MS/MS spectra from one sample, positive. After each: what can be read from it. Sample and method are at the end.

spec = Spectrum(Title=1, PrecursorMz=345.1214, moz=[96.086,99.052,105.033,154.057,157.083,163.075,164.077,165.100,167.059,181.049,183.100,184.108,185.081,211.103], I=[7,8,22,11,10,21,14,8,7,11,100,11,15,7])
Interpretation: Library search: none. No formula scored well. RT = 79 s

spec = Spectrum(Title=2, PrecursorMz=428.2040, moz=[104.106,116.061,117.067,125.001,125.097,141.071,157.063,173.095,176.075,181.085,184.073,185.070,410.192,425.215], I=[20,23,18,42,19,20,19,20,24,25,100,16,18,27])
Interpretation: A weak lead: LPC 9:1;O2, C17H34NO9P, [M+H]+. Estimated probability 0.58. RT = 176 s.
Peak formulas, by exact mass: m/z 125.001 C2H6O4P+; m/z 125.097 C8H13O+; m/z 141.071 C11H9+; m/z 157.063 C4H14O4P+; m/z 181.085 C10H13O3+; m/z 184.073 C5H15NO4P+; m/z 410.192 C17H33NO8P+ (H2O lost)

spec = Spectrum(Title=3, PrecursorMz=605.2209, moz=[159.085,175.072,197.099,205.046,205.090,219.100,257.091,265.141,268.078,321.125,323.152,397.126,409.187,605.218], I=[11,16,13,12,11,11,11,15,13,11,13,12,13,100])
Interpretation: Ion formula probably C28H38NaO13+. A better scan would help confirm this. RT = 169 s

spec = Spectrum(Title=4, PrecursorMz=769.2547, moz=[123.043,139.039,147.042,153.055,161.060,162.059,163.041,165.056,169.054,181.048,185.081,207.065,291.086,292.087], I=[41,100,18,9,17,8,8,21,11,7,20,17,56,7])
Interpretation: Ion formula probably C35H45O19+. Estimated probability 0.67. RT = 157 s.
Peak formulas, by exact mass: m/z 123.043 C7H7O2+; m/z 139.039 C7H7O3+; m/z 153.055 C8H9O3+; m/z 161.060 C10H9O2+; m/z 185.081 C9H13O4+; m/z 207.065 C11H11O4+; m/z 291.086 C15H15O6+

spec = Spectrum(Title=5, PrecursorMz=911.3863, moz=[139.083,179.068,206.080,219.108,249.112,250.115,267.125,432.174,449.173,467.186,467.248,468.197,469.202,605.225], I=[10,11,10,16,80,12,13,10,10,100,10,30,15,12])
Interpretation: Tentatively dihydrophaseic acid 4-O-glucoside, CC(C=CC1(O)C2(C)COC1(C)CC(OC1OC(CO)C(O)C(O)C1O)C2)=CC(=O)O or a related isomer (C21H32O10, [2M+Na]+). This ion alone may not settle the call. Estimated probability 0.62. RT = 174 s.
Peak formulas, by exact mass: m/z 179.068 C8H12NaO3+; m/z 249.112 C14H17O4+

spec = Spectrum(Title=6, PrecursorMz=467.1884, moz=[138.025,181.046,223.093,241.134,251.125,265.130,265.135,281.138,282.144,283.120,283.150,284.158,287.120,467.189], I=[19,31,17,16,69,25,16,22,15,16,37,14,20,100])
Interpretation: Ion formula probably C21H32NaO10+. This ion alone may not settle the call. RT = 167 s

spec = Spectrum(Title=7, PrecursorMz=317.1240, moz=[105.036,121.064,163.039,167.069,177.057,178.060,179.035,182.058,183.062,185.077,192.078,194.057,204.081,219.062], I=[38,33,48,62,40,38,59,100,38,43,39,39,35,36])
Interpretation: Ion formula probably C14H21O8+. A better scan would help confirm this. Some main peaks are unassigned, so the spectrum may be mixed. RT = 158 s

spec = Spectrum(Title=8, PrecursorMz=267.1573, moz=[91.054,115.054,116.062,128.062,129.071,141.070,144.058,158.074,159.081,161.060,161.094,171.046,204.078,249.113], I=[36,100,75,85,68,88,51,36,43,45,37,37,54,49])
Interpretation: Ion formula probably C15H23O4+. A better scan would help confirm this. RT = 176 s

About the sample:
Study organism: Homo sapiens
Acquired on: maXis
Preparation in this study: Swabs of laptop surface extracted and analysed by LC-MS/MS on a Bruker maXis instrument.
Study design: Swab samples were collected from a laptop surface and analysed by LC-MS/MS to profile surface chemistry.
Material: laptop surface swab
Setting: laptop surface
Project: laptop v3
